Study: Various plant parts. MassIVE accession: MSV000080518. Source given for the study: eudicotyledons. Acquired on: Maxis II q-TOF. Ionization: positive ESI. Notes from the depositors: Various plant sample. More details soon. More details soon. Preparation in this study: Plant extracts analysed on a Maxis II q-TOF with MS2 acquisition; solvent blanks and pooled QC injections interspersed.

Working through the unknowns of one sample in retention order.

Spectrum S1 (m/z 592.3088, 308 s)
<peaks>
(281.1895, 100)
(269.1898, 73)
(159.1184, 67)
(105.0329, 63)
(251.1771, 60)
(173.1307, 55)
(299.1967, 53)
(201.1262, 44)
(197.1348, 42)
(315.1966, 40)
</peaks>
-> Ion formula C31H46NO10+; adduct and structure open. A better scan would help confirm this.
Peak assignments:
105.0329 C7H5O+
201.1262 C14H17O+
251.1771 C19H23+
269.1898 C19H25O+
281.1895 C20H25O+

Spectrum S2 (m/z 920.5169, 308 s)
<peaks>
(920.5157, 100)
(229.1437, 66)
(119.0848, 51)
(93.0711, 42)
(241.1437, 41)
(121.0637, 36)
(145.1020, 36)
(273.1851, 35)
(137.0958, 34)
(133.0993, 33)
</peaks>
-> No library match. No formula scored well. Low-mass fragments fit 119.0848 C9H11+.

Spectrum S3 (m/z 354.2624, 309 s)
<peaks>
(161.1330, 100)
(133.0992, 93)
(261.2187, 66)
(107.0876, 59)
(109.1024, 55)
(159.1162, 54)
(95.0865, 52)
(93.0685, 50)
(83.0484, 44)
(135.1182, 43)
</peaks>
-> Tentative composition C20H36NO4+.

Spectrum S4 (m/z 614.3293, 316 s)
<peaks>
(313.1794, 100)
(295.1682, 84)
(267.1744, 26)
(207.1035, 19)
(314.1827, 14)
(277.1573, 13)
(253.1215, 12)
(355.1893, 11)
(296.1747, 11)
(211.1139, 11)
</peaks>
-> Likely formula C34H44O9 ([M+NH4]+, ion C34H48NO9+).
Peak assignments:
207.1035 C15H13N+•
253.1215 C17H17O2+
267.1744 C19H23O+
277.1573 C20H21O+
295.1682 C20H23O2+
296.1747 C20H24O2+•
313.1794 C20H25O3+
355.1893 C22H27O4+

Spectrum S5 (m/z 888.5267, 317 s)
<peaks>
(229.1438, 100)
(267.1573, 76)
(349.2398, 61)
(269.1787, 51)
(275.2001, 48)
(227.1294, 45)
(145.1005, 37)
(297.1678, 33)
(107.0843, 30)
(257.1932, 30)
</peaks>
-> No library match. No formula scored well.

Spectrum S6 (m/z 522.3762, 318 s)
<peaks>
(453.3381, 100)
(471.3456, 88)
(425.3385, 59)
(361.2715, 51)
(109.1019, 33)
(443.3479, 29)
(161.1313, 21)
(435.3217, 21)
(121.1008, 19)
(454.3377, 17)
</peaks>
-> Likely formula C30H48O6 ([M+NH4]+, ion C30H52NO6+).

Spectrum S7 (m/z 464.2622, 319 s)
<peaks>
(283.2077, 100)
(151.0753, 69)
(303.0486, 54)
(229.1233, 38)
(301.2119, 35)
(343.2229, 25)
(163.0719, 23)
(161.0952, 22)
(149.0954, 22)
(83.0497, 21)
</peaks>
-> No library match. No formula scored well. Low-mass fragments fit 83.0497 C5H7O+.

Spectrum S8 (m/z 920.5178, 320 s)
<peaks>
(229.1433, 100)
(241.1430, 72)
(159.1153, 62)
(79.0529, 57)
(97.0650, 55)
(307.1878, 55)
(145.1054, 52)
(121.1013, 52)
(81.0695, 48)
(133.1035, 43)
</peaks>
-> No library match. No formula scored well. Low-mass fragments fit 97.0650 C6H9O+, 81.0695 C6H9+.

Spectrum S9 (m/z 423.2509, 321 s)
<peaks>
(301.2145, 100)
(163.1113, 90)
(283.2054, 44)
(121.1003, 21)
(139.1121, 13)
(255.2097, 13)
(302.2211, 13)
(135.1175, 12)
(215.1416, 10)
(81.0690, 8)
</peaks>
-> Likely formula C27H34O4 ([M+H]+, ion C27H35O4+).
Peak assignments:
81.0690 C6H9+
139.1121 C9H15O+
163.1113 C11H15O+
215.1416 C15H19O+
255.2097 C19H27+
283.2054 C20H27O+
301.2145 C20H29O2+

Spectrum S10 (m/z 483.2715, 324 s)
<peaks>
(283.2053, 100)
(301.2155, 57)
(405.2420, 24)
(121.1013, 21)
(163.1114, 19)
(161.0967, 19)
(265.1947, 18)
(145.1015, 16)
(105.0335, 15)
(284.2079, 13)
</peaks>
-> Likely formula C29H38O6 ([M+H]+, ion C29H39O6+).
Peak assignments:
105.0335 C7H5O+
163.1114 C11H15O+
265.1947 C20H25+
283.2053 C20H27O+
301.2155 C20H29O2+
405.2420 C27H33O3+ (loss of C2H6O3)

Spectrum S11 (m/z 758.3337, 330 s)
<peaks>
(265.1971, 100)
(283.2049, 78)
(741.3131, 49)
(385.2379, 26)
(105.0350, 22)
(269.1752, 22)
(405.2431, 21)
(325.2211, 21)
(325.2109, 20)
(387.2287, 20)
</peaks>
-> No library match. No formula scored well. Losses from the precursor: NH3 to 741.3131.

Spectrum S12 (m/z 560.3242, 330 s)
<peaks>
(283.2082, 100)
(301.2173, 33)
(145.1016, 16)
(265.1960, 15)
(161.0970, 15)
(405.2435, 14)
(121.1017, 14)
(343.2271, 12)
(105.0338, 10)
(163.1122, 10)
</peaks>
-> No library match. No formula scored well. Low-mass fragments fit 163.1122 C11H15O+.

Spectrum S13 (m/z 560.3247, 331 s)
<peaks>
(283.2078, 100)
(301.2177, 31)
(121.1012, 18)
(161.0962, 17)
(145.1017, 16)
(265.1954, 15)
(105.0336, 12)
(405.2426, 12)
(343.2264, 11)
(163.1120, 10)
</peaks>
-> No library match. No formula scored well. Low-mass fragments fit 163.1120 C11H15O+.

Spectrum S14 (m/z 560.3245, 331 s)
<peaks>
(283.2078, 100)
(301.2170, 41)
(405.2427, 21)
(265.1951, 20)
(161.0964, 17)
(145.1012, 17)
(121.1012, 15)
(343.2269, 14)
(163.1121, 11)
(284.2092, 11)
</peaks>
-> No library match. No formula scored well. Low-mass fragments fit 163.1121 C11H15O+.

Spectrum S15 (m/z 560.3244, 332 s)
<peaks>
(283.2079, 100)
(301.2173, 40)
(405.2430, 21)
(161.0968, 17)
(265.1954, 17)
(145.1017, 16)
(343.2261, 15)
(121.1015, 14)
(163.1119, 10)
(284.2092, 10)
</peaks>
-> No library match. No formula scored well. Low-mass fragments fit 163.1119 C11H15O+.

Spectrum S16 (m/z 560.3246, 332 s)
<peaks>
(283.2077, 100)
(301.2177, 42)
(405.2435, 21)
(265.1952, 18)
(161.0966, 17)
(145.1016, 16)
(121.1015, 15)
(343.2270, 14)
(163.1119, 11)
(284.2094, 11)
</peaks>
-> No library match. No formula scored well. Low-mass fragments fit 163.1119 C11H15O+.

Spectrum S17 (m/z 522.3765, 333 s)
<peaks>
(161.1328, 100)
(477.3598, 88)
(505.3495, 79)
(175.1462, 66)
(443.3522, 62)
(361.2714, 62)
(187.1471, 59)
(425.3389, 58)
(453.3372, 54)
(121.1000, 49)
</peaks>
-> Likely formula C30H48O6 ([M+NH4]+, ion C30H52NO6+).
Peak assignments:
187.1471 C14H19+
361.2714 C23H37O3+
425.3389 C29H45O2+ (loss of CH7NO4)
443.3522 C29H47O3+ (loss of CH5NO3)
505.3495 C30H49O6+ (loss of NH3)

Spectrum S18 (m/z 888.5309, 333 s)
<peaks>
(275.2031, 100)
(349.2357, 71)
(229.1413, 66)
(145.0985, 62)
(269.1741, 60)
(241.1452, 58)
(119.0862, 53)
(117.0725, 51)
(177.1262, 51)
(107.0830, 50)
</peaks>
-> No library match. No formula scored well. Low-mass fragments fit 119.0862 C9H11+.

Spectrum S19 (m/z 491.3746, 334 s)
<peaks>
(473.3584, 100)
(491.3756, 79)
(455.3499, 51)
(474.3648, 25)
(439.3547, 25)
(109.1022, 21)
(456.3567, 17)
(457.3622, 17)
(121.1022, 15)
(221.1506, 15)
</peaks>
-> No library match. No formula scored well.

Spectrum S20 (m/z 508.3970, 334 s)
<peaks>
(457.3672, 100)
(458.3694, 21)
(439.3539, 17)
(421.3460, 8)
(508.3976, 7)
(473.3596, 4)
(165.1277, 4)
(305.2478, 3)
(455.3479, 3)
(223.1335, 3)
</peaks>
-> Likely formula C30H50O5 ([M+NH4]+, ion C30H54NO5+).

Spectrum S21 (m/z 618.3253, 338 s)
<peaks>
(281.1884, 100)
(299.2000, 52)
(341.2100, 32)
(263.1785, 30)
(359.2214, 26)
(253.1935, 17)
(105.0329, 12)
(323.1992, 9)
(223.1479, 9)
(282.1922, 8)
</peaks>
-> Likely formula C33H44O10 ([M+NH4]+, ion C33H48NO10+).
Peak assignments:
105.0329 C7H5O+
223.1479 C17H19+
253.1935 C19H25+
263.1785 C20H23+
281.1884 C20H25O+
299.2000 C20H27O2+
323.1992 C22H27O2+
341.2100 C22H29O3+
359.2214 C22H31O4+

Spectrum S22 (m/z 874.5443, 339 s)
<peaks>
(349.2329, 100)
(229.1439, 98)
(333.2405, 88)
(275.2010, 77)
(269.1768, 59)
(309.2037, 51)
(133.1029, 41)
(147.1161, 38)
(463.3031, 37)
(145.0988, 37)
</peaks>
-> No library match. No formula scored well.

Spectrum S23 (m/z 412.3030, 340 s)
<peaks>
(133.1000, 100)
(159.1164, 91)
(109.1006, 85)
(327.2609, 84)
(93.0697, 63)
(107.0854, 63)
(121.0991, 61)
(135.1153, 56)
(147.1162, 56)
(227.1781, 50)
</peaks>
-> Tentative composition C23H42NO5+.
Peak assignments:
93.0697 C7H9+
107.0854 C8H11+
109.1006 C8H13+

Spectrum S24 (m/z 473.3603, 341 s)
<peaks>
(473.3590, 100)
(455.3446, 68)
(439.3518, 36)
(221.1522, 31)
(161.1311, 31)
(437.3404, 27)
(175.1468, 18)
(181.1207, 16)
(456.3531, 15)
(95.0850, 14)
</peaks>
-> Ion formula C30H49O4+; adduct and structure open. A better scan would help confirm this.

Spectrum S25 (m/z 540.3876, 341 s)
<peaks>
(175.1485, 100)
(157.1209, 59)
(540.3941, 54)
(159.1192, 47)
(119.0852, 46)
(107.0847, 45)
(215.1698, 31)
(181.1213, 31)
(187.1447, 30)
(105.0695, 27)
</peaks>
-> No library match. No formula scored well. Low-mass fragments fit 119.0852 C9H11+, 107.0847 C8H11+, 105.0695 C8H9+.

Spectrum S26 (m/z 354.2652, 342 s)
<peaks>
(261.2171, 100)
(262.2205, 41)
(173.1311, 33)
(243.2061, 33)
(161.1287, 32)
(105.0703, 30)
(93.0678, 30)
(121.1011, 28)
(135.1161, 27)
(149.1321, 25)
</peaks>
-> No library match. No formula scored well. Low-mass fragments fit 149.1321 C11H17+, 105.0703 C8H9+.

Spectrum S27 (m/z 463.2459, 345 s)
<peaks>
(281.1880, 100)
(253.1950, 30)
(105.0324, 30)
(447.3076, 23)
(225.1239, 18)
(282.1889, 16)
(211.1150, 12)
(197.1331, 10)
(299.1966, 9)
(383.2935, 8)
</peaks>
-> Tentative composition C29H35O5+. A better scan would help confirm this.
Peak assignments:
105.0324 C7H5O+
197.1331 C15H17+
253.1950 C19H25+
281.1880 C20H25O+

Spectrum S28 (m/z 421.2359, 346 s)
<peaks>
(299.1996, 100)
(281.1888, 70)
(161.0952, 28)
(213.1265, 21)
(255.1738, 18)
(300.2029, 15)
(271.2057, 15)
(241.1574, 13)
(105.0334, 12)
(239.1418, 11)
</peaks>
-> Likely formula C27H32O4 ([M+H]+, ion C27H33O4+).
Peak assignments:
105.0334 C7H5O+
161.0952 C11H13O+
213.1265 C15H17O+
239.1418 C17H19O+
241.1574 C17H21O+
255.1738 C18H23O+
271.2057 C19H27O+
281.1888 C20H25O+
299.1996 C20H27O2+

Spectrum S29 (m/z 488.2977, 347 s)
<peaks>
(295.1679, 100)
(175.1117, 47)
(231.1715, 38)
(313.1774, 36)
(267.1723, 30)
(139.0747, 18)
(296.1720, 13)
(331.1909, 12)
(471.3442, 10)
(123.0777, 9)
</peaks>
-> Likely formula C28H38O6 ([M+NH4]+, ion C28H42NO6+).
Peak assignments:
139.0747 C8H11O2+
175.1117 C12H15O+
267.1723 C19H23O+
295.1679 C20H23O2+
313.1774 C20H25O3+
331.1909 C20H27O4+

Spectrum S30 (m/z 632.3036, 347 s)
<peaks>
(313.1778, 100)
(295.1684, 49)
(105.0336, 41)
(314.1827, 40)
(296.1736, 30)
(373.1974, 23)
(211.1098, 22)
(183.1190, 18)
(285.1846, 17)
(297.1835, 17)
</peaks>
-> Likely formula C33H42O11 ([M+NH4]+, ion C33H46NO11+). A better scan would help confirm this.
Peak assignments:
105.0336 C7H5O+
285.1846 C19H25O2+
295.1684 C20H23O2+
297.1835 C20H25O2+
313.1778 C20H25O3+
